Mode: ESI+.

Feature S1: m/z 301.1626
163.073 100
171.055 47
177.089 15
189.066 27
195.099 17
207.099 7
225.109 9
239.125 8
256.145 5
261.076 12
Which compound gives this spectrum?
C11H21N6O4+; most likely C11H20N6O4 as [M+H]+. No structure assigned. Confidence 0.89. RT = 3.8 min.
Fragment ions: 239.125 C9H15N6O2+ (C2H6O2 lost); 225.109 C8H13N6O2+ (C3H8O2 lost); 207.099 C8H11N6O+ (C3H10O3 lost); 195.099 C7H11N6O+ (C4H10O3 lost); 163.073 C6H7N6+ (C5H14O4 lost)
Structure candidates, most likely first: COCNc1nc(N(CO)COC)nc(N(CO)COC)n1 as [M+H-H2O]+ (18%); COCNc1nc(NC(C)=O)nc(N(COC)COC)n1 as [M+H]+ (7%); COCN(CO)c1nc(NCO)nc(N(COC)COC)n1 as [M+H-H2O]+ (6%); COCNc1nc(N(C)COC)nc(N(C=O)COC)n1 as [M+H]+ (4%); none of these (65%)

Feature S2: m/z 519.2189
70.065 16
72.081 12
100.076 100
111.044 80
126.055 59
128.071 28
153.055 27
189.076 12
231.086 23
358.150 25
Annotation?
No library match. Formula candidates: C22H35N2O12+ (score 0.44, explains 98%). Low-mass fragments fit 153.055 C8H9O3+, 128.071 C6H10NO2+, 126.055 C6H8NO2+, 111.044 C6H7O2+, 100.076 C5H10NO+, 72.081 C4H10N+, 70.065 C4H8N+. Commonly read as 70.065 (proline immonium), though other structures fit. RT = 3.7 min

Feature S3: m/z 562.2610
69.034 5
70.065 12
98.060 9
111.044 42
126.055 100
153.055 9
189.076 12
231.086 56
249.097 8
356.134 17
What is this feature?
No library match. Formula candidates: C24H40N3O12+ (score 0.89, explains 97%). The first would be C24H39N3O12 as [M+H]+. Under C24H40N3O12+: main product ions: 356.134 C16H22NO8+, 249.097 C10H17O7+, 231.086 C10H15O6+, 189.076 C8H13O5+, 153.055 C8H9O3+, 126.055 C6H8NO2+, 111.044 C6H7O2+, 98.060 C5H8NO+, 70.065 C4H8N+, 69.034 C4H5O+. RT = 3.4 min

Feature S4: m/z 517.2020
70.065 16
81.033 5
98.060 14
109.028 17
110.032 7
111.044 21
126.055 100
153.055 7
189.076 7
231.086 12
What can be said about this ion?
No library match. Formula candidates: C22H33N2O12+ (score 0.40, explains 95%). Low-mass fragments fit 153.055 C8H9O3+, 126.055 C6H8NO2+, 111.044 C6H7O2+, 109.028 C6H5O2+, 98.060 C5H8NO+, 81.033 C5H5O+, 70.065 C4H8N+. Commonly read as 70.065 (proline immonium), though other structures fit. RT = 3.4 min

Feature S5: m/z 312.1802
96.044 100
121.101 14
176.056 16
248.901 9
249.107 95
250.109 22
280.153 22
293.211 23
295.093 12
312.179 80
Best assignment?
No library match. No formula scored well. Mass differences fit CH4O to 280.153. Low-mass fragments fit 121.101 C9H13+, 96.044 C5H6NO+. RT = 2.5 min

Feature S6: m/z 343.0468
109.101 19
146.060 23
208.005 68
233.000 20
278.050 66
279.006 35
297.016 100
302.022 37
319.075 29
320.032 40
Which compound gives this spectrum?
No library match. No formula scored well. Low-mass fragments fit 109.101 C8H13+. RT = 2.2 min

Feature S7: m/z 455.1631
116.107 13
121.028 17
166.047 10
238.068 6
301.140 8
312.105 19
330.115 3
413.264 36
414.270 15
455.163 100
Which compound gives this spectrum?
Tentative composition C18H28N2NaO10+. This ion alone may not settle the call. Confidence 0.83. RT = 2.3 min.
Fragment ions: 455.163 precursor; 330.115 C12H21NNaO8+ (C6H7NO2 lost); 312.105 C12H19NNaO7+ (C6H9NO3 lost); 238.068 C9H13NNaO5+; 166.047 C6H9NNaO3+; 121.028 C7H5O2+; 116.107 C6H14NO+

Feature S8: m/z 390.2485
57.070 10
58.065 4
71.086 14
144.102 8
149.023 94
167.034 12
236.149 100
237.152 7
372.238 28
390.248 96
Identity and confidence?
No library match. No formula scored well. Mass differences fit H2O to 372.238. Low-mass fragments fit 144.102 C7H14NO2+, 71.086 C5H11+, 57.070 C4H9+. RT = 3.2 min

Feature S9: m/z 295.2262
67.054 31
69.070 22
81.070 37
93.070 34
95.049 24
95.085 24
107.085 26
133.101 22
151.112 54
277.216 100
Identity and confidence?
Tentatively the lipid FA 18:3;O (C18H30O3, [M+H]+). Confidence 0.56. RT = 2.1 min.
Fragment ions: 277.216 C18H29O2+ (H2O lost); 151.112 C10H15O+ (C8H16O2 lost); 133.101 C10H13+ (C8H18O3 lost); 107.085 C8H11+ (C10H20O3 lost); 95.085 C7H11+; 95.049 C6H7O+; 93.070 C7H9+; 81.070 C6H9+; 69.070 C5H9+; 67.054 C5H7+

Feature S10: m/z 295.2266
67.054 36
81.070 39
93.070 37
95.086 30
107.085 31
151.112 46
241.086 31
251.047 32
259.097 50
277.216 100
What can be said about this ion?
C18H31O3+; most likely C18H30O3 as [M+H]+. No structure assigned. Confidence 0.82. RT = 3.7 min.
Fragment ions: 277.216 C18H29O2+ (H2O lost); 151.112 C10H15O+ (C8H16O2 lost); 107.085 C8H11+ (C10H20O3 lost); 95.086 C7H11+; 93.070 C7H9+; 81.070 C6H9+; 67.054 C5H7+

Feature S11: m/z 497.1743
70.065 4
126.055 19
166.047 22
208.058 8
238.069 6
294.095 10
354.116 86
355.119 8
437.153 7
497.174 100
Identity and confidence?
C20H30N2NaO11+; most likely C20H30N2O11 as [M+Na]+. No structure assigned. Confidence 0.82. RT = 3.0 min.
Fragment ions: 497.174 precursor; 437.153 C18H26N2NaO9+ (C2H4O2 lost); 354.116 C14H21NNaO8+ (C6H9NO3 lost); 294.095 C12H17NNaO6+; 238.069 C9H13NNaO5+; 208.058 C8H11NNaO4+; 166.047 C6H9NNaO3+; 126.055 C6H8NO2+; 70.065 C4H8N+

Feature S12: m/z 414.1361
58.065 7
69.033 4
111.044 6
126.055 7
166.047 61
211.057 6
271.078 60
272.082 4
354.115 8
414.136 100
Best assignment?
C16H25NNaO10+; most likely C16H25NO10 as [M+Na]+. No structure assigned. Confidence 0.88. RT = 2.5 min.
Fragment ions: 414.136 precursor; 271.078 C10H16NaO7+ (C6H9NO3 lost); 211.057 C8H12NaO5+; 166.047 C6H9NNaO3+; 126.055 C6H8NO2+; 111.044 C6H7O2+; 69.033 C4H5O+; 58.065 C3H8N+

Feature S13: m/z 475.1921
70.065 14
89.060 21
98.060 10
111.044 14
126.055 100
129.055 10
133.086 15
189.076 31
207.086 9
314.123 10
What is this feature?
C20H31N2O11+; most likely C20H30N2O11 as [M+H]+. No structure assigned. This ion alone may not settle the call. Confidence 0.77. RT = 3.0 min.
Fragment ions: 314.123 C14H20NO7+ (C6H11NO4 lost); 207.086 C8H15O6+; 189.076 C8H13O5+; 133.086 C6H13O3+; 129.055 C6H9O3+; 126.055 C6H8NO2+; 111.044 C6H7O2+; 98.060 C5H8NO+; 89.060 C4H9O2+; 70.065 C4H8N+

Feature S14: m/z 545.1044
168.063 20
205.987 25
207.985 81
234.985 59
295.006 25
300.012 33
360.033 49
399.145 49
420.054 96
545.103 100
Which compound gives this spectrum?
Tentative composition C27H22NaO11+. This ion alone may not settle the call. RT = 4.0 min

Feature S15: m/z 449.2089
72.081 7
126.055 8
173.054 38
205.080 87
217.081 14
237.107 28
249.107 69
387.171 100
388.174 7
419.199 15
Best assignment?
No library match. No formula scored well. Mass differences fit CH2O to 419.199. Low-mass fragments fit 126.055 C6H8NO2+, 72.081 C4H10N+. RT = 2.4 min

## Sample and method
Organism or sample type: Alternaria
Acquired on: Q Exactive
Sample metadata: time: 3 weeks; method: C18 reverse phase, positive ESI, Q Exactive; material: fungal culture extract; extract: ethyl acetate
Title: Chemical and Genetic Fungal Diversity
Tags: LCMS, ALTERNARIA
